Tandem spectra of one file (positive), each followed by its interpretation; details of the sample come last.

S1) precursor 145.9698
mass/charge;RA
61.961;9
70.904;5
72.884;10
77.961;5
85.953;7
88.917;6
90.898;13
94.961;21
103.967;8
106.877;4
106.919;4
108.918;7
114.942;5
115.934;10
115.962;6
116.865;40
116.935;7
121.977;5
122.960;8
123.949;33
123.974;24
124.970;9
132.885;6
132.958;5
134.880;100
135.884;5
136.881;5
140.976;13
Likely inorganic or metal-containing ion. It comes off at 583 s.

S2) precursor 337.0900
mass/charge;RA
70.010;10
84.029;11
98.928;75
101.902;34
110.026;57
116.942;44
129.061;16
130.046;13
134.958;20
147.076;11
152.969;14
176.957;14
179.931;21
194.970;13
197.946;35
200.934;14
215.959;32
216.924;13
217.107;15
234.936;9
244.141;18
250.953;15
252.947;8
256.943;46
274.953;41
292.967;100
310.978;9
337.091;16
Low-mass fragments fit 147.076 C5H11N2O3+. It comes off at 583 s.

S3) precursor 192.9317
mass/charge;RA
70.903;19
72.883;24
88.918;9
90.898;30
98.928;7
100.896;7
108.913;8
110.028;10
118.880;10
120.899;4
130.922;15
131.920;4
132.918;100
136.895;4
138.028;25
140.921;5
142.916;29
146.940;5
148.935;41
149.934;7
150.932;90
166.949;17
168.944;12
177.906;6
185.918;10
Likely inorganic or metal-containing ion. It comes off at 583 s.

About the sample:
Source: Bacteroides thetaiotaomicron
Mass spectrometer: impact HD
This injection: medium: diluted BHI; setting: anaerobic; extract: 50% methanol-water; strain: VPI-5482; time: 48 h; treatment: coffee extract
Dataset: Human Gut Bacteria Pilot Biotransformation
Tags: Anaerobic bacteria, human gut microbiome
